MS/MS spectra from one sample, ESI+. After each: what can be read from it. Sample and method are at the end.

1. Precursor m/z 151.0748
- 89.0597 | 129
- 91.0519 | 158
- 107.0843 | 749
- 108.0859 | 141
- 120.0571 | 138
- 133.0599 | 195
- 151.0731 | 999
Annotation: Losses from the precursor: CO2 to 107.0843. Small ions: 89.0597 C4H9O2+. Often a marker: 89.0597 (polyethylene glycol unit); isomers are possible. RT = 4.1 min

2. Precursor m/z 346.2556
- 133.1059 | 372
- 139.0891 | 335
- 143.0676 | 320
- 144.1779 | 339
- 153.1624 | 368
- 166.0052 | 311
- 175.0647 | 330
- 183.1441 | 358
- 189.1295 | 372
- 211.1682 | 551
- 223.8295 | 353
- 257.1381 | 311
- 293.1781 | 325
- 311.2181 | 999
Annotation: Losses from the precursor: H2O + NH3 to 311.2181. RT = 3.9 min

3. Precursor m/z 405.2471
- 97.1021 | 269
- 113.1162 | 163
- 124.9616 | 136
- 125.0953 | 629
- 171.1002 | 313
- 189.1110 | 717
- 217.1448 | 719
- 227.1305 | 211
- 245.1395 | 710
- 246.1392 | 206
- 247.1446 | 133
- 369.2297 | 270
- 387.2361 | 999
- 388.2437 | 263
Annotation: Ion formula probably C20H37O8+. A better scan would help confirm this. RT = 4.2 min

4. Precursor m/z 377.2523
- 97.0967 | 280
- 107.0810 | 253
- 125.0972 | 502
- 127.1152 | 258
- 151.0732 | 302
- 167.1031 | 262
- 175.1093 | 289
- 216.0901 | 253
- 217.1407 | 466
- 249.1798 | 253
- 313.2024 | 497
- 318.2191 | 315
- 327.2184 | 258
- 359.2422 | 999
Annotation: Losses from the precursor: H2O to 359.2422. Small ions: 107.0810 C3H11N2O2+. RT = 4.1 min

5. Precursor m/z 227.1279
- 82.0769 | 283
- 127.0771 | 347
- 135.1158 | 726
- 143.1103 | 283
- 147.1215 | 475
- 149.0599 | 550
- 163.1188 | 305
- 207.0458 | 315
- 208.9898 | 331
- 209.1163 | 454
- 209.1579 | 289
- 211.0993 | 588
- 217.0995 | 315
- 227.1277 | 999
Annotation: Ion formula probably C12H19O4+. Much of the strong signal is not assigned to this ion. RT = 3.8 min

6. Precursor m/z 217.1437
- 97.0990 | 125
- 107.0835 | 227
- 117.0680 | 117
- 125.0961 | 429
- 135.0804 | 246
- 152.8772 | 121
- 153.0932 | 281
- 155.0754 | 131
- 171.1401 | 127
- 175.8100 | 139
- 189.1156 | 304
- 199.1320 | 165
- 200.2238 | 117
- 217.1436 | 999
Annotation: Tentatively azelaic acid monoethyl ester, CCOC(=O)CCCCCCCC(=O)O (C11H20O4, [M+H]+). RT = 4.4 min

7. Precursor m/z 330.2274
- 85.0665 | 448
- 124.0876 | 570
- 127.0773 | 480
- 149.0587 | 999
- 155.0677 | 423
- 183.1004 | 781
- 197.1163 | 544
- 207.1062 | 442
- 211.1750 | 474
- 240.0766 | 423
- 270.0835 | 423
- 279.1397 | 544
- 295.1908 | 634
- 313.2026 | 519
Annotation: Ion formula probably C17H32NO5+. Much of the strong signal is not assigned to this ion. RT = 4.0 min

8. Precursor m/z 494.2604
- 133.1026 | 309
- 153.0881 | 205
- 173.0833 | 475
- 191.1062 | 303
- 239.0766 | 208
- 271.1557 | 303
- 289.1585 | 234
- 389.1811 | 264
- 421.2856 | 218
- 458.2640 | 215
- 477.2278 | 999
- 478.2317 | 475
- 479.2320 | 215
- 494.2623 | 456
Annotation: No annotation. RT = 4.3 min

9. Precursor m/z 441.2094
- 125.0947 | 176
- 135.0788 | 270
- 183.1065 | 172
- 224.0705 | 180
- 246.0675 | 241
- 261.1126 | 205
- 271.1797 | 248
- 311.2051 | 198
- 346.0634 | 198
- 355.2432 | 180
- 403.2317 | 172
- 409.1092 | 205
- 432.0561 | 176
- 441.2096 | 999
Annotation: Composition C20H34NaO9+; not identified further. Another ion of the same compound would help confirm this. Much of the strong signal is not assigned to this ion. RT = 4.2 min

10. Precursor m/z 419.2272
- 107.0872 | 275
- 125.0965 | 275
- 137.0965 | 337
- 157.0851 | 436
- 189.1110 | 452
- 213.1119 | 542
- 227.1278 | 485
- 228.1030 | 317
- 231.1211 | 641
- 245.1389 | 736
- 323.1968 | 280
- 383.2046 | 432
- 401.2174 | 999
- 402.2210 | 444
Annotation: Ion formula probably C20H35O9+. A better scan would help confirm this. RT = 4.2 min

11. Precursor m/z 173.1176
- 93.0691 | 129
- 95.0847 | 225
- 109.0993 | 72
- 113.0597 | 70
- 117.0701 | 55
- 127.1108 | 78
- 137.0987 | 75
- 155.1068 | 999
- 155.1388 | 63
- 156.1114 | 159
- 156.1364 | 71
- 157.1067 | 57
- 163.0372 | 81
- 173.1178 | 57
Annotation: C9H17O3+; most likely C9H16O3 as [M+H]+. No structure assigned. A better scan would help confirm this. Confidence 0.93. RT = 3.9 min.
Ranked candidates for C9H16O3 [M+H]+: Hexacyclonate, O=C(O)CC1(CO)CCCCC1: 0.22; 6-(2-hydroxybutyl)oxan-2-one, CCC(O)CC1CCCC(=O)O1: 0.08; FA 9:1+1O, O=CCCCCCCCC(=O)O: 0.07; 8-oxo-nonanoic acid, CC(=O)CCCCCCC(=O)O: 0.06; something else: 0.57
Peak formulas, by exact mass: 93.0691 C7H9+; 95.0847 C7H11+; 113.0597 C6H9O2+; 127.1108 C8H15O+; 155.1068 C9H15O2+; 173.1178 precursor

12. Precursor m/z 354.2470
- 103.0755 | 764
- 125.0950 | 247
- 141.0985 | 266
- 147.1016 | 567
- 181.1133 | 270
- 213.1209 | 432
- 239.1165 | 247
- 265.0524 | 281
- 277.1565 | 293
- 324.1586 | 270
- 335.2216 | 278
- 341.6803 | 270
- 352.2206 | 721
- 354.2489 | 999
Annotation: Small ions: 147.1016 C7H15O3+, 103.0755 C5H11O2+. RT = 3.9 min

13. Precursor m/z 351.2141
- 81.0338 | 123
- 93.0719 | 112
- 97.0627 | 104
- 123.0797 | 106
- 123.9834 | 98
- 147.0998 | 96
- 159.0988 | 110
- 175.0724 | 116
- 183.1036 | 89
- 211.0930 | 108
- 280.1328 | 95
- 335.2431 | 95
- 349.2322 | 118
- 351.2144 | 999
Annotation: Ion formula probably C18H32NaO5+. Another ion of the same compound would help confirm this. RT = 3.8 min

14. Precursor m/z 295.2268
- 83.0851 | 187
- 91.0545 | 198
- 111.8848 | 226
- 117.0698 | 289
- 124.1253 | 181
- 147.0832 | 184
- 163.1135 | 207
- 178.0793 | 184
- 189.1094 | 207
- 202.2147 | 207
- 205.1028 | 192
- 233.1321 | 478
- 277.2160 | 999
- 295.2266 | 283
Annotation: Composition C18H31O3+; not identified further. Much of the strong signal is not assigned to this ion. RT = 4.3 min

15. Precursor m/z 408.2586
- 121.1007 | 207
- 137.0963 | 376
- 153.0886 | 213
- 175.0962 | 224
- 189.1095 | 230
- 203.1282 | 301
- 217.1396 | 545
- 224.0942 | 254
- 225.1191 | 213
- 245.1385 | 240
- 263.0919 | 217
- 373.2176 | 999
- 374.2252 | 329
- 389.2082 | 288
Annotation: Small ions: 137.0963 C9H13O+, 121.1007 C9H13+. RT = 4.0 min

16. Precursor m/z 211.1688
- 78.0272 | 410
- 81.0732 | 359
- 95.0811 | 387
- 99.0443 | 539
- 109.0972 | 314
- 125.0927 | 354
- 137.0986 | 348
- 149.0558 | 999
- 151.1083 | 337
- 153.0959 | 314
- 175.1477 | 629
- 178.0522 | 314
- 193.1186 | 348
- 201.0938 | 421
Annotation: Ion formula probably C13H23O2+. Much of the strong signal is not assigned to this ion. RT = 4.0 min

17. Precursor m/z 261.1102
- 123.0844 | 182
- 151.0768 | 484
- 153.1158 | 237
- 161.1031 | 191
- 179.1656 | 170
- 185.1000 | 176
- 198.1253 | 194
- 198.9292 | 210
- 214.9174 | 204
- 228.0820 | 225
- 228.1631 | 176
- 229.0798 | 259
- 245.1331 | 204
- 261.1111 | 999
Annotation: Ion formula probably C13H18NaO4+. A better scan would help confirm this. Much of the strong signal is not assigned to this ion. RT = 4.2 min

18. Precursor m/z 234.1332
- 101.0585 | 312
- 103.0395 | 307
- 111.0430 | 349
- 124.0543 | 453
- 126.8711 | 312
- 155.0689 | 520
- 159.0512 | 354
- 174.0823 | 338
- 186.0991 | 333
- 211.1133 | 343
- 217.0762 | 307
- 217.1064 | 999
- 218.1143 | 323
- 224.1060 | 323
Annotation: Ion formula probably C10H20NO5+. A better scan would help confirm this. Much of the strong signal is not assigned to this ion. RT = 4.1 min

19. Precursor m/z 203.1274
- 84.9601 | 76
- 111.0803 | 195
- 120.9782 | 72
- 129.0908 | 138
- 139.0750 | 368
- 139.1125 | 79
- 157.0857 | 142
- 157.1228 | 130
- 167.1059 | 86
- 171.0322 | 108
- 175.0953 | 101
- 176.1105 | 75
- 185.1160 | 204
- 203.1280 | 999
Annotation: Composition C10H19O4+; not identified further. A better scan would help confirm this. Confidence 0.96. RT = 4.0 min.
Ranked candidates for C10H18O4 [M+H]+: 8-ethoxy-8-oxooctanoic acid, CCOC(=O)CCCCCCC(=O)O: 0.10; 2-methoxy-5-[(2R,5S)-5-methoxyoxolan-2-yl]oxolane, COC1CCC(C2CCC(OC)O2)O1: 0.05; 7-ethoxy-2-methyl-7-oxoheptanoic acid, CCOC(=O)CCCCC(C)C(=O)O: 0.04; something else: 0.81
Peak formulas, by exact mass: 111.0803 C7H11O+; 129.0908 C7H13O2+; 139.0750 C8H11O2+; 139.1125 C9H15O+; 157.0857 C8H13O3+; 157.1228 C9H17O2+; 167.1059 C10H15O2+; 203.1280 precursor

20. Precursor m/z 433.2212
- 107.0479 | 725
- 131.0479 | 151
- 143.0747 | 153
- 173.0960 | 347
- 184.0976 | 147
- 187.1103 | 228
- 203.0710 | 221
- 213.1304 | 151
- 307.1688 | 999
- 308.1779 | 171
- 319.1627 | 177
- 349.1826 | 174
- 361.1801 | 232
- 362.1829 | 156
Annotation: Ion formula probably C24H33O7+. A better scan would help confirm this. RT = 3.7 min

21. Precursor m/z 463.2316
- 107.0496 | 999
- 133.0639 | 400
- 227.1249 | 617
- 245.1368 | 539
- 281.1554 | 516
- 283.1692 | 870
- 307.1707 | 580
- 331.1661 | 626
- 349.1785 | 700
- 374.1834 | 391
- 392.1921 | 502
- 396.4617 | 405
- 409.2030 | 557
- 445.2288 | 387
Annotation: Ion formula probably C25H35O8+. A better scan would help confirm this. Much of the strong signal is not assigned to this ion. RT = 3.7 min

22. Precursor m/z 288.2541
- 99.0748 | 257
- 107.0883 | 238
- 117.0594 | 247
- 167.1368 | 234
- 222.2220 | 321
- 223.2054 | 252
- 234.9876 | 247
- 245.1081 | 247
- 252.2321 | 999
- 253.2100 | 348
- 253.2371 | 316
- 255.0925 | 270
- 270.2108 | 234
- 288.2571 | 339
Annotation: Composition C16H34NO3+; not identified further. Much of the strong signal is not assigned to this ion. RT = 4.4 min

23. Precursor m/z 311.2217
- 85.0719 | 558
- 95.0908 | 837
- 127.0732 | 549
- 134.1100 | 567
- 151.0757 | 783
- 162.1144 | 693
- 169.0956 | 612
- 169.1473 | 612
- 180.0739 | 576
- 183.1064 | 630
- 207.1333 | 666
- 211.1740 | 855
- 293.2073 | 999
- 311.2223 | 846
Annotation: Ion formula probably C18H31O4+. Much of the strong signal is not assigned to this ion. RT = 3.9 min

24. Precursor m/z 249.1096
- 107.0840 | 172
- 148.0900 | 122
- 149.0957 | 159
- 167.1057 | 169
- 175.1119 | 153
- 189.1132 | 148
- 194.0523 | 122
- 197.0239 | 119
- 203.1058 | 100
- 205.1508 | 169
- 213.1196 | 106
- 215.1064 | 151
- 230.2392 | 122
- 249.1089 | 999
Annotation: Ion formula probably C12H18NaO4+. Another ion of the same compound would help confirm this. RT = 3.8 min

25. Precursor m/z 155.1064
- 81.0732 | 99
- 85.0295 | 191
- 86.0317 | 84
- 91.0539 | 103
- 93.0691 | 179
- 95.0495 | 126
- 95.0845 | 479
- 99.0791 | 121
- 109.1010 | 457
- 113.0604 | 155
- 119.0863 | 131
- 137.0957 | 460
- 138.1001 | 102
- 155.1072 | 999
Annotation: Composition C9H15O2+; not identified further. A better scan would help confirm this. RT = 3.7 min

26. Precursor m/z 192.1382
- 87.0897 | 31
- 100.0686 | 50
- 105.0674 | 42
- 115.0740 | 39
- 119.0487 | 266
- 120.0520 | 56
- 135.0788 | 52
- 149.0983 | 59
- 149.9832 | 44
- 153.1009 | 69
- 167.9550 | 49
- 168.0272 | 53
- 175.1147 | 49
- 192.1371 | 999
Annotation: Composition C12H18NO+; not identified further. RT = 4.4 min

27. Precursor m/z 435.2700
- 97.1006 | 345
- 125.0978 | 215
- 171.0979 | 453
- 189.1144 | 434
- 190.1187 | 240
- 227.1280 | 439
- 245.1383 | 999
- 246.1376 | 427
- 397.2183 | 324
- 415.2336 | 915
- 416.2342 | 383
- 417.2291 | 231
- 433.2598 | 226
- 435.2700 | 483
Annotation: Small ions: 97.1006 C7H13+. RT = 4.4 min

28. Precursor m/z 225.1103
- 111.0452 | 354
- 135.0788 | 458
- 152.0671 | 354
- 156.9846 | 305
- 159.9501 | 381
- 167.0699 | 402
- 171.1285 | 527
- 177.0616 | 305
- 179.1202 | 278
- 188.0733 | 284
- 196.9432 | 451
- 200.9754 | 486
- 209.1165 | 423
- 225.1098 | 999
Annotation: Composition C10H18NaO4+; not identified further. Another ion of the same compound would help confirm this. Much of the strong signal is not assigned to this ion. RT = 4.0 min

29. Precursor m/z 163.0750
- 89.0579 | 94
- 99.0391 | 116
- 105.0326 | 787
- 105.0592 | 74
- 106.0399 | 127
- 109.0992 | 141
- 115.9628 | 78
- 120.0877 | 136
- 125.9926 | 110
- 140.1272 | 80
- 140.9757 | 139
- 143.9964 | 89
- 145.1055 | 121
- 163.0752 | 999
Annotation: Composition C10H11O2+; not identified further. A better scan would help confirm this. RT = 4.2 min

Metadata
Sample origin: Homo sapiens
Instrument: maXis
This injection: clinical group: psoriasis; method: C18 reverse phase, ESI positive, maXis; extract: ethanol-water (1:1); material: skin swab
Project: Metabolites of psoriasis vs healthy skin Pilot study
